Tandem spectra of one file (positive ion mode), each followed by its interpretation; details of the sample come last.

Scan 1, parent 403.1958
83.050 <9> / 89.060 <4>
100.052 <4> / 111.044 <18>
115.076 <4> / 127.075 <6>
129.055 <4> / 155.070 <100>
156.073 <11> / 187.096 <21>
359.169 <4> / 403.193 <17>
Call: Best ion formula, uncertain: C19H31O9+. Another ion of the same compound would help confirm this. tR 231 s.
Assigned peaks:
403.193 C19H31O9+ (precursor)
187.096 C9H15O4+
129.055 C6H9O3+
127.075 C7H11O2+
111.044 C6H7O2+
83.050 C5H7O+

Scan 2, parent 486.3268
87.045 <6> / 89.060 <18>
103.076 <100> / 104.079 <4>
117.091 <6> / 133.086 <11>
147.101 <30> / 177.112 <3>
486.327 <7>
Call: [M+NH4]+ of C22H44O10; best candidate, uncertain: C=CCOCCOCCOCCOCCOCCOCCOCCOCCOCCOC. tR 233 s.
Ranked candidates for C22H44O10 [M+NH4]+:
C=CCOCCOCCOCCOCCOCCOCCOCCOCCOCCOC, p=60%
something else, p=40%
Assigned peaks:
486.327 C22H48NO10+ (precursor)
147.101 C7H15O3+
117.091 C6H13O2+
103.076 C5H11O2+
89.060 C4H9O2+
87.045 C4H7O2+

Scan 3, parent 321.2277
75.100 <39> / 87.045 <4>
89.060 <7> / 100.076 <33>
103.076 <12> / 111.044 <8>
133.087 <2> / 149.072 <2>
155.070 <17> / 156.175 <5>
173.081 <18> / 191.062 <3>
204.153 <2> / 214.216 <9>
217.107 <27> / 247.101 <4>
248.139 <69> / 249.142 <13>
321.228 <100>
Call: Tentatively CCN(CC)C(=O)Nc1ccc(C)c(NC(=O)N(CC)CC)c1 or a related isomer (C17H28N4O2, [M+H]+). tR 234 s.
Ranked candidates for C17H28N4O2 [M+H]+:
CCN(CC)C(=O)Nc1ccc(C)c(NC(=O)N(CC)CC)c1, p=31%
CCN(CC)C(=O)Nc1cccc(NC(=O)N(CC)CC)c1C, p=4%
something else, p=65%
Assigned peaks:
321.228 C17H29N4O2+ (precursor)
248.139 C13H18N3O2+ (loss of C4H11N)
156.175 C10H22N+
111.044 C6H7O2+
103.076 C5H11O2+
100.076 C5H10NO+
87.045 C4H7O2+

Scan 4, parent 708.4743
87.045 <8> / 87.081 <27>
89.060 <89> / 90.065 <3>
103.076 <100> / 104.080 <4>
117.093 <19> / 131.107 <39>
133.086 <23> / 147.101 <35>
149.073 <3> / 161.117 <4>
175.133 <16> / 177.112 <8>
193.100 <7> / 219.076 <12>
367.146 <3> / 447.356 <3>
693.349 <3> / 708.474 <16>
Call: Ion C32H70NO15+, likely [M+NH4]+ of C32H66O15; structure open. tR 233 s.
Assigned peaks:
708.474 C32H70NO15+ (precursor)
193.100 C15H13+
177.112 C8H17O4+
175.133 C9H19O3+
147.101 C7H15O3+
131.107 C7H15O2+
103.076 C5H11O2+
89.060 C4H9O2+
87.081 C5H11O+
87.045 C4H7O2+

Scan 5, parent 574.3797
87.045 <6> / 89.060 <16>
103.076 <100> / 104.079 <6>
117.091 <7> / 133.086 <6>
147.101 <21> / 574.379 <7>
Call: [M+NH4]+ of C26H52O12; best candidate, uncertain: C=CCOCCOCCOCCOCCOCCOCCOCCOCCOCCOCCOCCOC. tR 234 s.
Ranked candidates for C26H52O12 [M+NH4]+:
C=CCOCCOCCOCCOCCOCCOCCOCCOCCOCCOCCOCCOC, p=50%
COCCOCCOCCOCCOCCOCCOCCOCCOCCOCCOC1CCCCO1, p=6%
COCCOCCOCCOCCOCCOCCOCCOCCOCCOCCC(=O)OC(C)(C)C, p=5%
something else, p=39%
Assigned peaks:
574.379 C26H56NO12+ (precursor)
147.101 C7H15O3+
117.091 C6H13O2+
103.076 C5H11O2+
89.060 C4H9O2+
87.045 C4H7O2+

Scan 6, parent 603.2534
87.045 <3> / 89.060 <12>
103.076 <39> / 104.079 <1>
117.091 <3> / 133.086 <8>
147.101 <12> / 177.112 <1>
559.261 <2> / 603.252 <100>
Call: By mass alone: 89.060 C4H9O2+, 87.045 C4H7O2+. Tentative formulas, best first: C24H43O17+ (score 0.10, explains 86%). tR 234 s.

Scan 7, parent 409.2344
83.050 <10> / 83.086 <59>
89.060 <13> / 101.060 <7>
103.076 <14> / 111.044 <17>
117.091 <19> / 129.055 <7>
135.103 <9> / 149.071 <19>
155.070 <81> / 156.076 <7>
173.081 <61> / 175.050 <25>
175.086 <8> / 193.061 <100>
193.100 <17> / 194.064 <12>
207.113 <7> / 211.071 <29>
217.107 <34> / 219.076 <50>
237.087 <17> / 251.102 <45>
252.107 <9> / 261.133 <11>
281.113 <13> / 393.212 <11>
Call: Best ion formula, uncertain: C21H33N2O6+. tR 238 s.
Assigned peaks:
281.113 C13H17N2O5+
261.133 C12H21O6+
251.102 C12H15N2O4+
237.087 C11H13N2O4+
219.076 C11H11N2O3+
217.107 C10H17O5+
211.071 C9H11N2O4+
207.113 C11H15N2O2+
193.100 C15H13+
193.061 C9H9N2O3+
175.050 C9H7N2O2+
173.081 C8H13O4+
149.071 C8H9N2O+
129.055 C6H9O3+
117.091 C6H13O2+
111.044 C6H7O2+
103.076 C5H11O2+
101.060 C5H9O2+
83.086 C6H11+
83.050 C5H7O+

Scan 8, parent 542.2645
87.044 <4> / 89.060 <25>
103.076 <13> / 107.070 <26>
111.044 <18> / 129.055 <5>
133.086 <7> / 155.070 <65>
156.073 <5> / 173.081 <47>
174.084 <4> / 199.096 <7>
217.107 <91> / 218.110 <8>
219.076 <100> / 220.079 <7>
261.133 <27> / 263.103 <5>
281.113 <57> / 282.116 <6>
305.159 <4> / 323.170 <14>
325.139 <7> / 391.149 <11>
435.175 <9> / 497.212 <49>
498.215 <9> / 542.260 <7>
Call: By mass alone: 107.070 C4H11O3+, 89.060 C4H9O2+. tR 239 s.

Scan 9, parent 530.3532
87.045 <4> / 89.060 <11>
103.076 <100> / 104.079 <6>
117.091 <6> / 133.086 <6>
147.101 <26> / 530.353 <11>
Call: [M+NH4]+ of C24H48O11; best candidate, uncertain: C=CCOCCOCCOCCOCCOCCOCCOCCOCCOCCOCCOC. tR 230 s.
Ranked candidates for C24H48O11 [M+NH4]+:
C=CCOCCOCCOCCOCCOCCOCCOCCOCCOCCOCCOC, p=55%
C=COCCCOCCOCCOCCOCCOCCOCCOCCOCCOCCOC, p=3%
something else, p=42%
Assigned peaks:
530.353 C24H52NO11+ (precursor)
147.101 C7H15O3+
117.091 C6H13O2+
103.076 C5H11O2+
89.060 C4H9O2+
87.045 C4H7O2+

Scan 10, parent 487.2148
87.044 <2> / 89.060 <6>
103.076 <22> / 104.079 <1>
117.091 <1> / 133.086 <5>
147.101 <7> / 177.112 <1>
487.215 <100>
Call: Ion C21H36NaO11+, likely [M+Na]+ of C21H36O11; structure open. Another ion of the same compound would help confirm this. tR 235 s.
Assigned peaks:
487.215 C21H36NaO11+ (precursor)
177.112 C8H17O4+
147.101 C7H15O3+
117.091 C6H13O2+
103.076 C5H11O2+
89.060 C4H9O2+
87.044 C4H7O2+

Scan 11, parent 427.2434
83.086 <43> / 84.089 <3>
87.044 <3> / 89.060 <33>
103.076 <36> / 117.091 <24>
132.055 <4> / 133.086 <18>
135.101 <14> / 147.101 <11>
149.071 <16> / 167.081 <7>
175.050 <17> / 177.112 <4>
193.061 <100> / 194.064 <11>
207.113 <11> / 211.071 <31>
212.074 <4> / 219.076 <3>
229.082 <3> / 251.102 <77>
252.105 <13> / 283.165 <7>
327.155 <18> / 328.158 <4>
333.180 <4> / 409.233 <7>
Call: Best ion formula, uncertain: C21H35N2O7+. tR 236 s.
Assigned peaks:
409.233 C21H33N2O6+ (loss of H2O)
327.155 C15H23N2O6+
283.165 C14H23N2O4+
251.102 C12H15N2O4+
211.071 C9H11N2O4+
207.113 C11H15N2O2+
193.061 C9H9N2O3+
177.112 C8H17O4+
175.050 C9H7N2O2+
167.081 C8H11N2O2+
149.071 C8H9N2O+
147.101 C7H15O3+
135.101 C6H15O3+
117.091 C6H13O2+
103.076 C5H11O2+
89.060 C4H9O2+
83.086 C6H11+

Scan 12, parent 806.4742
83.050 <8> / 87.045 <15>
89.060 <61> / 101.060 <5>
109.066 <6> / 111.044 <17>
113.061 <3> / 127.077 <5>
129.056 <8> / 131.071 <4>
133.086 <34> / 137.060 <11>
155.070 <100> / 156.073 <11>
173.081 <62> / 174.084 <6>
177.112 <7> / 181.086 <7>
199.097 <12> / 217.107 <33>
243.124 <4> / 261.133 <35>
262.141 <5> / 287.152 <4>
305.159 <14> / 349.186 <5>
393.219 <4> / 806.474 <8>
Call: Best ion formula, uncertain: C36H72NO18+. tR 231 s.
Ranked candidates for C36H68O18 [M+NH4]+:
CC(C)(C)OC(=O)COCCOCCOCCOCCOCCOCCOCCOCCOCCOCCOCCOCCOC(=O)CCCCC(=O)O, p=23%
something else, p=77%
Assigned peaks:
806.474 C36H72NO18+ (precursor)
349.186 C16H29O8+
305.159 C14H25O7+
261.133 C12H21O6+
243.124 C12H19O5+
217.107 C10H17O5+
199.097 C10H15O4+
181.086 C10H13O3+
177.112 C8H17O4+
173.081 C8H13O4+
137.060 C8H9O2+
131.071 C6H11O3+
111.044 C6H7O2+
109.066 C7H9O+
101.060 C5H9O2+
89.060 C4H9O2+
87.045 C4H7O2+
83.050 C5H7O+

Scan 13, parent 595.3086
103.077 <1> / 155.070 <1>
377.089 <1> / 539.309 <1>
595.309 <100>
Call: Ion formula C26H52KO12+; adduct and structure open. Another ion of the same compound would help confirm this. tR 235 s.

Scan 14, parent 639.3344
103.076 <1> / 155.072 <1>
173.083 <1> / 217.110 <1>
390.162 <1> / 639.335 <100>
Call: Ion formula C28H56KO13+; adduct and structure open. Another ion of the same compound would help confirm this. tR 238 s.

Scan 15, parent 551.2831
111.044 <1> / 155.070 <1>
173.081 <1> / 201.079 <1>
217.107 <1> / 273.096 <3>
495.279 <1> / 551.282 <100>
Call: Ion C24H48KO11+, likely [M+K]+ of C24H48O11; structure open. Another ion of the same compound would help confirm this. tR 232 s.
Assigned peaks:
551.282 C24H48KO11+ (precursor)
273.096 C12H17O7+
217.107 C10H17O5+
173.081 C8H13O4+
111.044 C6H7O2+

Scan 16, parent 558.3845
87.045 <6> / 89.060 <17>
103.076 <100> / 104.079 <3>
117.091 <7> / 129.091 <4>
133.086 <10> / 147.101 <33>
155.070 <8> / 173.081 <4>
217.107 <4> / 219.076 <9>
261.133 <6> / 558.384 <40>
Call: Ion C26H56NO11+, likely [M+NH4]+ of C26H52O11; structure open. tR 232 s.
Ranked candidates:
COCCOCCOCCOCCOCCOCCOCCOCCOCCCCC(=O)OC(C)(C)C as [M+NH4]+ (in silico), p=8%
CCCNCCOCCOCCOCCOCCOCCOCCOCCOCCOCCOCCOC as [M+H]+, p=7%
COCCOCCOCCOCCOCCOCCOCCOCCOC(C)C(=O)OC(C)CC(C)C as [M+NH4]+, p=3%
something else, p=82%
Assigned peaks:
558.384 C26H56NO11+ (precursor)
261.133 C12H21O6+
217.107 C10H17O5+
173.081 C8H13O4+
147.101 C7H15O3+
117.091 C6H13O2+
103.076 C5H11O2+
89.060 C4H9O2+
87.045 C4H7O2+

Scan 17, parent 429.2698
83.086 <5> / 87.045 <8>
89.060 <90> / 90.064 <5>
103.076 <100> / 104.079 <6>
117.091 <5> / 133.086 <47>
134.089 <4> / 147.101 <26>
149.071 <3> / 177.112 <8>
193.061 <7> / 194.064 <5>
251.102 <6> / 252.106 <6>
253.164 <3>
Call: Likely nonaethylene glycol monomethyl ether, COCCOCCOCCOCCOCCOCCOCCOCCOCCO (C19H40O10, [M+H]+). tR 235 s.
Ranked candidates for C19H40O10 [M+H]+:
nonaethylene glycol monomethyl ether, COCCOCCOCCOCCOCCOCCOCCOCCOCCO, p=76%
something else, p=24%
Assigned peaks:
177.112 C8H17O4+
147.101 C7H15O3+ (piece *CCOCCOCCOC)
117.091 C6H13O2+
103.076 C5H11O2+ (piece *CCOCCOC)
89.060 C4H9O2+
87.045 C4H7O2+
83.086 C6H11+

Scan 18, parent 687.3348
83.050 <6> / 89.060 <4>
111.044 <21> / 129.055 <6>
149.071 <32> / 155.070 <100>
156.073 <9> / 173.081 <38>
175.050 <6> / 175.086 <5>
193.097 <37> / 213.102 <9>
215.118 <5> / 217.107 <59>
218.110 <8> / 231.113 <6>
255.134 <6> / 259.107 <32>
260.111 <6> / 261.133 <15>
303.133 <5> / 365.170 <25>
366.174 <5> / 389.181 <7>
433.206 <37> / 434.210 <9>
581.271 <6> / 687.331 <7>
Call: Best ion formula, uncertain: C32H51N2O14+. tR 233 s.
Assigned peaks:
687.331 C32H51N2O14+ (precursor)
581.271 C28H41N2O11+
365.170 C18H25N2O6+
303.133 C16H19N2O4+
261.133 C12H21O6+
259.107 C14H15N2O3+
255.134 C12H19N2O4+
231.113 C13H15N2O2+
217.107 C10H17O5+
215.118 C13H15N2O+
213.102 C13H13N2O+
193.097 C10H13N2O2+
175.050 C9H7N2O2+
173.081 C8H13O4+
149.071 C8H9N2O+
129.055 C6H9O3+
111.044 C6H7O2+
89.060 C4H9O2+
83.050 C5H7O+

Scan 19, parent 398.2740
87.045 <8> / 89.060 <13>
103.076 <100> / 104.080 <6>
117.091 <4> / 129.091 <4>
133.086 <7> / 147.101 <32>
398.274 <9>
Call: [M+NH4]+ of C18H36O8; best candidate, uncertain: C=CCOCCOCCOCCOCCOCCOCCOCCOC. tR 239 s.
Ranked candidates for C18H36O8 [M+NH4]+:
C=CCOCCOCCOCCOCCOCCOCCOCCOC, p=68%
something else, p=32%
Assigned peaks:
398.274 C18H40NO8+ (precursor)
147.101 C7H15O3+
129.091 C7H13O2+
103.076 C5H11O2+
89.060 C4H9O2+
87.045 C4H7O2+

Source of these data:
Organism: Homo sapiens
MS platform: Q Exactive
Study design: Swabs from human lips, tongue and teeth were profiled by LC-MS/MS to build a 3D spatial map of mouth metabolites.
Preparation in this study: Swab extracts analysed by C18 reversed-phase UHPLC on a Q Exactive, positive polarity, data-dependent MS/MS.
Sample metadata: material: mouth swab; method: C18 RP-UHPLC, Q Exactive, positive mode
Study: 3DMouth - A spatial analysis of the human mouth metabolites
